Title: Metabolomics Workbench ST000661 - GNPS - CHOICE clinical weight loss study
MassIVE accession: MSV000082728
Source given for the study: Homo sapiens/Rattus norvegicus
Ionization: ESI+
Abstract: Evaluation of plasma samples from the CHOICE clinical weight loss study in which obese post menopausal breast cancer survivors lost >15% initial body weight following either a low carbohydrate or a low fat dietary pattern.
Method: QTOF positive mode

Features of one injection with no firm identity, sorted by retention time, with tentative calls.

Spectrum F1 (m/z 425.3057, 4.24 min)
strong (>30%): 369.243 [C24H33O3+ (loss of C4H8)] 425.305 [C28H41O3+ (precursor)]
medium (5-30%): 245.154 [C16H21O2+ (loss of C12H20O)] 311.163 313.180 [C20H25O3+ (loss of C8H16)] 368.234 [C24H32O3+•]
weak (<5%): 57.074 151.149 [C11H19+] 189.095 229.124 [C15H17O2+ (loss of C13H24O)] 257.117 [C16H17O3+ (loss of C12H24)] 259.170 271.167 285.184 312.173 315.232 [C21H31O2+ (loss of C7H10O)] 339.270 [C24H35O+ (loss of C4H6O2)] 341.250 [C23H33O2+ (loss of C5H8O)] 351.243 354.221 397.309 397.322
What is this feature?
Tentative composition C28H41O3+.

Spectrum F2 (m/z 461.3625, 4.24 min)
strong (>30%): 419.352 [C27H47O3+ (loss of C2H2O)] 461.362 [C29H49O4+ (precursor)]
medium (5-30%): 137.061 [C8H9O2+] 155.067 187.114 317.318 401.346 415.366 443.348
weak (<5%): 57.082 123.085 127.038 149.134 173.095 183.064 195.032 305.293 369.233 373.353 419.390 426.377 444.404
Which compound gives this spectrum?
Tentative composition C29H49O4+. A better scan would help confirm this.

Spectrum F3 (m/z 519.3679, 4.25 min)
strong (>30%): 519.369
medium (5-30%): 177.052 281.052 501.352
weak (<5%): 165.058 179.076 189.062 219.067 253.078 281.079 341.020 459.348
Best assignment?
Tentative composition C29H52NaO6+. A better scan would help confirm this.

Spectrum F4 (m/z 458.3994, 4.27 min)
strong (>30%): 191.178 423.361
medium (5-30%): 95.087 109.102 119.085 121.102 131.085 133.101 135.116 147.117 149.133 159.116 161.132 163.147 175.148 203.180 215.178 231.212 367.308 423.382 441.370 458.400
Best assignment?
Composition C30H52NO2+; not identified further. A better scan would help confirm this.

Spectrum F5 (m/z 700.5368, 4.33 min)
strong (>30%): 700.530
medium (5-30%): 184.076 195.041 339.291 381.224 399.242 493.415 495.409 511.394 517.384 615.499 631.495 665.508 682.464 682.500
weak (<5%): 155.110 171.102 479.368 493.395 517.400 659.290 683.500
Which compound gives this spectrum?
No confident formula. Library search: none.

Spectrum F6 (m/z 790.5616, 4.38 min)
strong (>30%): 184.074 [C5H15NO4P+] 756.554 772.549 [C42H79NO9P+ (loss of H2O)] 790.560 [C42H81NO10P+ (precursor)]
weak (<5%): 125.001 222.088 478.329 496.338 537.345 550.357 650.436 690.484 702.471 [C37H69NO9P+ (loss of C5H12O)] 754.538 [C42H77NO8P+ (loss of 2 H2O)] 755.540 773.552 788.047
Best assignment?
Tentative composition C42H81NO10P+.

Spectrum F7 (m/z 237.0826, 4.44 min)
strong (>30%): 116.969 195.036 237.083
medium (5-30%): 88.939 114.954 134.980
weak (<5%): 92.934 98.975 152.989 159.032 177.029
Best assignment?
Likely calcium adduct ion: CaC8H21O3S+.

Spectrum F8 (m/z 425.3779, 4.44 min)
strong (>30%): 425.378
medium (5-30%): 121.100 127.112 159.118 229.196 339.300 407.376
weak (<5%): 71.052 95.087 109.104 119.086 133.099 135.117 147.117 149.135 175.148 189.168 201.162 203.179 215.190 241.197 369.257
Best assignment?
Composition C30H49O+; not identified further.

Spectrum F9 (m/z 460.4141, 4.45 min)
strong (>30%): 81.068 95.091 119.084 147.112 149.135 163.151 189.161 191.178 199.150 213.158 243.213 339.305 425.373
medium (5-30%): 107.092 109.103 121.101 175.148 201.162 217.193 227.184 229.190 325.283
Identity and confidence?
Tentative composition C30H54NO2+.

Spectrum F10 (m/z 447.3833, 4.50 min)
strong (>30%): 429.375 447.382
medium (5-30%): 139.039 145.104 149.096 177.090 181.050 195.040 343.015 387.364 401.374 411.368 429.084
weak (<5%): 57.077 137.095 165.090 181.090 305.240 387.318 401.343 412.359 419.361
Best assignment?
Losses from the precursor: H2O to 429.375, C2H4O2 to 387.364. Tentative formulas, best first: C29H51O3+ (35% of fragment height). If right, neutral C29H50O3, [M+H]+. If C29H51O3+: peaks explained: 429.375 C29H49O2+, 401.343 C27H45O2+, 387.364 C27H47O+, 149.096 C10H13O+, 139.039 C7H7O3+. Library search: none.

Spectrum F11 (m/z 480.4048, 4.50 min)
strong (>30%): 420.331 427.369 445.372 463.379 [C29H51O4+ (loss of NH3)]
medium (5-30%): 153.051 177.091 [C11H13O2+] 207.029 281.056 403.349 435.348 [C27H47O4+ (loss of C2H7N)] 439.282
weak (<5%): 137.057 143.080 305.216 373.098
Best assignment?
Tentative composition C29H54NO4+.

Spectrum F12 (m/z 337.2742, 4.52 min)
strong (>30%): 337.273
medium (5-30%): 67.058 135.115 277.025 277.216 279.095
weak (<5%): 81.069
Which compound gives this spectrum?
Tentative composition C21H37O3+. The call may need more than this one scan.

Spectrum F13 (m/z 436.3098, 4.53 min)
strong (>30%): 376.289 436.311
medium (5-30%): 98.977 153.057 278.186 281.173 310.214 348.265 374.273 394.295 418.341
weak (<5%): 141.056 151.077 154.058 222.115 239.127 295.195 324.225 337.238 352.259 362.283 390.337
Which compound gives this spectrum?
Losses from the precursor: C2H4O2 to 376.289. Low-mass fragments fit 141.056 C7H9O3+. No confident formula. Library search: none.

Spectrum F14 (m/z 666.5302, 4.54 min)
strong (>30%): 613.483 [C39H65O5+ (loss of 2 H2O + NH3)] 631.494 [C39H67O6+ (loss of H2O + NH3)] 666.529 [C39H72NO7+ (precursor)]
medium (5-30%): 227.131 [C15H17NO+•] 337.276 [C21H37O3+] 351.255 [C21H35O4+] 435.343 491.372 507.372 515.415 531.403 648.496 [C39H68O7+•]
weak (<5%): 259.208 277.219 403.991 404.982 481.400 493.053 533.432 548.433 631.536 649.469
What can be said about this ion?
Tentative composition C39H72NO7+.

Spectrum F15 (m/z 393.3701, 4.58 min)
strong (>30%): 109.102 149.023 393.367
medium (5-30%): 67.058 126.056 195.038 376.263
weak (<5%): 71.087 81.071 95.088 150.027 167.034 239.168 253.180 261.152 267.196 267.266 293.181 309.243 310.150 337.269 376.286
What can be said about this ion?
Low-mass fragments fit 126.056 C6H8NO2+, 109.102 C8H13+. No confident formula. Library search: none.
